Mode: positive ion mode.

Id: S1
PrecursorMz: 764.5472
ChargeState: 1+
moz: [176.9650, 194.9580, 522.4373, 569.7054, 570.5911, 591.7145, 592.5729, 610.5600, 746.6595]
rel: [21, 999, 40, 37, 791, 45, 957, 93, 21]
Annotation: Best ion formula, uncertain: C40H79NO10P+. This scan alone may not settle the call. Estimated probability 0.75. It comes off at 16.2 min.
Peaks:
- 194.9580 C3H2NO7P+•

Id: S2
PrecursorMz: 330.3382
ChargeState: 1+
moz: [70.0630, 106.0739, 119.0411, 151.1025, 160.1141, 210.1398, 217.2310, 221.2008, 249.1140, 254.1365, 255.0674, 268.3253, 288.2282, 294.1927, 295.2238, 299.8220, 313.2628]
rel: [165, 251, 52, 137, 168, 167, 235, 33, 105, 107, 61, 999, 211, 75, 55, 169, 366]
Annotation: Best ion formula, uncertain: C20H44NO2+. Much of the strong signal is not assigned to this ion. It comes off at 16.2 min.

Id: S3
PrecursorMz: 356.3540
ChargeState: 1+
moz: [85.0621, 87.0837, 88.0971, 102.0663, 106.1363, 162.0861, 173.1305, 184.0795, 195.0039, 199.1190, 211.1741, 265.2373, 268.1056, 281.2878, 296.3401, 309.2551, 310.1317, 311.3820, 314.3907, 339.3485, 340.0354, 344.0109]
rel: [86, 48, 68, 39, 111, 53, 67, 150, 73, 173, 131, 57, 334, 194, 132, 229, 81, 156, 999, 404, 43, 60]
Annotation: Best ion formula, uncertain: C22H46NO2+. It comes off at 16.2 min.

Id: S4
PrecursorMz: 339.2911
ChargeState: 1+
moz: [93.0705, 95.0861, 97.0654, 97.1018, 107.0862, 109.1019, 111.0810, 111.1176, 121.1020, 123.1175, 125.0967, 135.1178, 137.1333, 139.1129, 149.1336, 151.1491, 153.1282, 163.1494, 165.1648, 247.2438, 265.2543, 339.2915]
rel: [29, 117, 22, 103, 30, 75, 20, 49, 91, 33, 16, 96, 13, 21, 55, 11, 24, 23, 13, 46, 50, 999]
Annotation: Ion C21H39O3+, likely [M+H-H2O]+ of C21H40O4; structure open. Estimated probability 0.84. It comes off at 16.3 min.
Peaks:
- 93.0705 C7H9+
- 95.0861 C7H11+
- 97.0654 C6H9O+
- 97.1018 C7H13+
- 107.0862 C8H11+
- 109.1019 C8H13+
- 111.0810 C7H11O+
- 111.1176 C8H15+
- 121.1020 C9H13+
- 123.1175 C9H15+
- 125.0967 C8H13O+
- 135.1178 C10H15+
- 137.1333 C10H17+
- 139.1129 C9H15O+
- 149.1336 C11H17+
- 151.1491 C11H19+
- 153.1282 C10H17O+
- 163.1494 C12H19+
- 165.1648 C12H21+
- 247.2438 C18H31+ (loss of C3H8O3)
- 265.2543 C18H33O+ (loss of C3H6O2)
- 339.2915 precursor

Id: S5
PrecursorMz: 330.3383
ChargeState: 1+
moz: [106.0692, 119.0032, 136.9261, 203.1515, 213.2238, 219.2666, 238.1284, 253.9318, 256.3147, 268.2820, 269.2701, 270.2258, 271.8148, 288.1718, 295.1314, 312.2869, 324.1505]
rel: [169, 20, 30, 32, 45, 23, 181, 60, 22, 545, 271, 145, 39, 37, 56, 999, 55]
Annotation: Best ion formula, uncertain: C20H44NO2+. Much of the strong signal is not assigned to this ion. It comes off at 16.3 min.

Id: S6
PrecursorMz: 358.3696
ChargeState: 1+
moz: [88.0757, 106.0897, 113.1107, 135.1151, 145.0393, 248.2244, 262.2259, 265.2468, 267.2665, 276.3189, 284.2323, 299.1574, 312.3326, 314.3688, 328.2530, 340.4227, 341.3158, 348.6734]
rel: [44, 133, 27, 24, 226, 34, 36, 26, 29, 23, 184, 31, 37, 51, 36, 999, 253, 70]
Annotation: Best ion formula, uncertain: C22H48NO2+. This scan alone may not settle the call. It comes off at 16.3 min.

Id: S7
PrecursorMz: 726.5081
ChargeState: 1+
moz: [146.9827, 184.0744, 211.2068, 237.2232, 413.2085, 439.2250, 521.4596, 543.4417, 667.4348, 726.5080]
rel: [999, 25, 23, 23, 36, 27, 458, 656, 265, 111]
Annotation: Ion C38H74NNaO8P+, likely [M+Na]+ of C38H74NO8P; structure open. Class: Glycerophospholipids. Estimated probability 0.87. It comes off at 16.4 min.
Peaks:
- 146.9827 C2H5NaO4P+
- 521.4596 C33H61O4+
- 543.4417 C33H60NaO4+
- 667.4348 C35H65NaO8P+ (loss of C3H9N)
- 726.5080 precursor

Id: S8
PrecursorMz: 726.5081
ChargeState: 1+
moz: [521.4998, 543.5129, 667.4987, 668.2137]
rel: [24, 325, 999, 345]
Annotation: Ion C38H74NNaO8P+, likely [M+Na]+ of C38H74NO8P; structure open. Class: Glycerophospholipids. This scan alone may not settle the call. Estimated probability 0.81. It comes off at 16.4 min.
Peaks:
- 543.5129 C35H68NaO2+
- 667.4987 C38H70NO6P+•

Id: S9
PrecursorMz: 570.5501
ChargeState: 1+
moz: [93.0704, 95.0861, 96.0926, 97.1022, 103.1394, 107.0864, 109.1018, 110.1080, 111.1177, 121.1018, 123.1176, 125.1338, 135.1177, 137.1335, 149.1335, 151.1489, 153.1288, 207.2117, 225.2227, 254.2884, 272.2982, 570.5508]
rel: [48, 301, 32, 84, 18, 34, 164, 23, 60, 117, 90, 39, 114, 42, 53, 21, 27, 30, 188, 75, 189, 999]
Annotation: Best ion formula, uncertain: C35H72NO4+. This scan alone may not settle the call. Estimated probability 0.62. It comes off at 16.4 min.
Peaks:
- 93.0704 C7H9+
- 95.0861 C7H11+
- 97.1022 C7H13+
- 107.0864 C8H11+
- 109.1018 C8H13+
- 111.1177 C8H15+
- 121.1018 C9H13+
- 123.1176 C9H15+
- 125.1338 C9H17+
- 135.1177 C10H15+
- 137.1335 C10H17+
- 149.1335 C11H17+
- 151.1489 C11H19+
- 153.1288 C10H17O+
- 207.2117 C15H27+
- 225.2227 C15H29O+
- 570.5508 precursor

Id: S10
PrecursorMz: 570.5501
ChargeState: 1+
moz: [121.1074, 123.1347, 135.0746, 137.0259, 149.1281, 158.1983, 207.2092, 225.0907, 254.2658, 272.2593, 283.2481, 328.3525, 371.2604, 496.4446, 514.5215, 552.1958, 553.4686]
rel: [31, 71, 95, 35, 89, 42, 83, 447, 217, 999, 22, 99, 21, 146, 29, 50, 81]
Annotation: Best ion formula, uncertain: C35H72NO4+. This scan alone may not settle the call. Estimated probability 0.53. It comes off at 16.4 min.
Peaks:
- 272.2593 C16H34NO2+

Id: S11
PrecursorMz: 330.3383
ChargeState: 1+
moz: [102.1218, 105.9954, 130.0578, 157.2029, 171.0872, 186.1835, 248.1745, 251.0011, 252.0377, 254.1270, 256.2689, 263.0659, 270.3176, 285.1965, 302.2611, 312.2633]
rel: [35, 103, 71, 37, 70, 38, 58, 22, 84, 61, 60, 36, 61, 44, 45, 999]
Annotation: Best ion formula, uncertain: C20H44NO2+. Much of the strong signal is not assigned to this ion. It comes off at 16.5 min.

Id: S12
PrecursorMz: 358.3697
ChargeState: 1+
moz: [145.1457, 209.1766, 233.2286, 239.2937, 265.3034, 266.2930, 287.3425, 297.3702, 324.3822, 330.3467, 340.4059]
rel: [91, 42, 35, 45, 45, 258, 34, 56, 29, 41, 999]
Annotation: Best ion formula, uncertain: C22H48NO2+. It comes off at 16.5 min.

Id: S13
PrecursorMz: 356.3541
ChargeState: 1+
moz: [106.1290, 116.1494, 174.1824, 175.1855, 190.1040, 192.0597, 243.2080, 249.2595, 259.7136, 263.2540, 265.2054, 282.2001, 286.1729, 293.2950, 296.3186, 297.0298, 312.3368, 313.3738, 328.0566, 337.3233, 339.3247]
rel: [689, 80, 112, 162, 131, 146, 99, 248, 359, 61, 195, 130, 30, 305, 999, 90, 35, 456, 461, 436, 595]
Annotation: Best ion formula, uncertain: C22H46NO2+. Much of the strong signal is not assigned to this ion. It comes off at 16.5 min.

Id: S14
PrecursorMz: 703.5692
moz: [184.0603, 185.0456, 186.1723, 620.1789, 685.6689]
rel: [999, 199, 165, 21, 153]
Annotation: Best ion formula, uncertain: C47H75O4+. This scan alone may not settle the call. Much of the strong signal is not assigned to this ion. It comes off at 16.6 min.

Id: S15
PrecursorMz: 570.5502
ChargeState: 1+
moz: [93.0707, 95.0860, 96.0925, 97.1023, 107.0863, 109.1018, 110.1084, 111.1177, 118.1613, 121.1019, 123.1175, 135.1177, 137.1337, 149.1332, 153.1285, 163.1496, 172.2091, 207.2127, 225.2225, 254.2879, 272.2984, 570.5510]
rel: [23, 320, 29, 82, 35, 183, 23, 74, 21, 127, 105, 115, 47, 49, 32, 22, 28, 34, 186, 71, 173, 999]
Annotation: Best ion formula, uncertain: C35H72NO4+. This scan alone may not settle the call. Estimated probability 0.74. It comes off at 16.6 min.
Peaks:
- 93.0707 C7H9+
- 95.0860 C7H11+
- 97.1023 C7H13+
- 107.0863 C8H11+
- 109.1018 C8H13+
- 111.1177 C8H15+
- 121.1019 C9H13+
- 123.1175 C9H15+
- 135.1177 C10H15+
- 137.1337 C10H17+
- 149.1332 C11H17+
- 153.1285 C10H17O+
- 163.1496 C12H19+
- 207.2127 C15H27+
- 225.2225 C15H29O+
- 570.5510 precursor

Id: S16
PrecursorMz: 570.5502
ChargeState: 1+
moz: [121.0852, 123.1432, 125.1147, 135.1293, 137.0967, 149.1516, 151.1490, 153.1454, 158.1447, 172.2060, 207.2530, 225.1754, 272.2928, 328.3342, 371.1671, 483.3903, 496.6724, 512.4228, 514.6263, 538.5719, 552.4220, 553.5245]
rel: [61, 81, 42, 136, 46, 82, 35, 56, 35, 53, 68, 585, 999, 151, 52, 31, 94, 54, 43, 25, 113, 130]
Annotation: Best ion formula, uncertain: C35H72NO4+. This scan alone may not settle the call. It comes off at 16.6 min.

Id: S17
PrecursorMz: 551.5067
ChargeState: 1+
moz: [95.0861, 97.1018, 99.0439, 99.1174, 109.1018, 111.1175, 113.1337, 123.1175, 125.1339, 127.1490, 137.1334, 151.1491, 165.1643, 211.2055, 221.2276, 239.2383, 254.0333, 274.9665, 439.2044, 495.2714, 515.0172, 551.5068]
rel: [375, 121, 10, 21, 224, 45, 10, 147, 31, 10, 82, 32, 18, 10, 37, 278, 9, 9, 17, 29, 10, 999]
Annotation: The ion is C35H67O4+. Class: Glycerolipids. Estimated probability 1.00. It comes off at 16.6 min.
Peaks:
- 95.0861 C7H11+
- 97.1018 C7H13+
- 99.1174 C7H15+
- 109.1018 C8H13+
- 111.1175 C8H15+
- 123.1175 C9H15+
- 125.1339 C9H17+
- 137.1334 C10H17+
- 151.1491 C11H19+
- 165.1643 C12H21+
- 221.2276 C16H29+
- 239.2383 C16H31O+
- 551.5068 precursor

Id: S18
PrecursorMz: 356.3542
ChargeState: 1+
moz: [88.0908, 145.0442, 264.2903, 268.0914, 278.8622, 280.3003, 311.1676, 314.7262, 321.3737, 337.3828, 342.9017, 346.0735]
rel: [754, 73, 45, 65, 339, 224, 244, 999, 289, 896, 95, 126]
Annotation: The ion is C22H46NO2+. Much of the strong signal is not assigned to this ion. It comes off at 16.7 min.

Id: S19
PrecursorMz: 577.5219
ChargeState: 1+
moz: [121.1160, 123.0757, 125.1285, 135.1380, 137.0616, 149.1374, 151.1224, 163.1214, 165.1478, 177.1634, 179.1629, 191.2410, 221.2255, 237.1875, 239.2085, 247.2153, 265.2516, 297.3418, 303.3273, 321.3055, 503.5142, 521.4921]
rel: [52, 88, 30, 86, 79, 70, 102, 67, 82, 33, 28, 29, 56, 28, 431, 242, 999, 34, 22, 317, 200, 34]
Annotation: Best ion formula, uncertain: C37H69O4+. This scan alone may not settle the call. It comes off at 16.7 min.

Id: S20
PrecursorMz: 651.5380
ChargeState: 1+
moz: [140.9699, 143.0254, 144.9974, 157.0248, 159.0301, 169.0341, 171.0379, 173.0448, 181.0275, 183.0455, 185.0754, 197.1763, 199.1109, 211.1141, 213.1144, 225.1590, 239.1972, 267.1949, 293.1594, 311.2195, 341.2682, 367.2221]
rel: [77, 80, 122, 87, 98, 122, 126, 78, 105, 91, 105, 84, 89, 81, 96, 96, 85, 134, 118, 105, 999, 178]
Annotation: Best ion formula, uncertain: C43H71O4+. This scan alone may not settle the call. It comes off at 16.8 min.

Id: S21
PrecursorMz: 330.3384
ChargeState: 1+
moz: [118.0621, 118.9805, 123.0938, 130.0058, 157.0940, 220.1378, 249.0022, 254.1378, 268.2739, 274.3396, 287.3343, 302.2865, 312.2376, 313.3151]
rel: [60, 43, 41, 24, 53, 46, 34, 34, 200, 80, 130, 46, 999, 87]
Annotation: Best ion formula, uncertain: C20H44NO2+. Much of the strong signal is not assigned to this ion. It comes off at 16.8 min.

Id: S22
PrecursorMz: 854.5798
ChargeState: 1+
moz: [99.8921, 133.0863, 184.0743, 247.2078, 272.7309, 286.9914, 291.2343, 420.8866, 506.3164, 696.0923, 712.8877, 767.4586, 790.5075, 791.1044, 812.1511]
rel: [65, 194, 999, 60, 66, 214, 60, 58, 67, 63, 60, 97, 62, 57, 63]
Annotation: Best ion formula, uncertain: C43H85NO13P+. This scan alone may not settle the call. Estimated probability 0.73. It comes off at 16.8 min.
Peaks:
- 133.0863 C6H13O3+
- 184.0743 C5H15NO4P+
- 247.2078 C17H27O+
- 291.2343 C19H31O2+

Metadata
Organism or sample type: Homo sapiens
Acquired on: LTQ Orbitrap Velos
Preparation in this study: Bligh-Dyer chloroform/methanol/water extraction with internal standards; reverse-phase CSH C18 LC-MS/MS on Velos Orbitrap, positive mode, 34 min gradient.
Run details: strain: HEK293T; material: cells; time: 48 h; treatment: viral protein NSP1 plasmid
Dataset: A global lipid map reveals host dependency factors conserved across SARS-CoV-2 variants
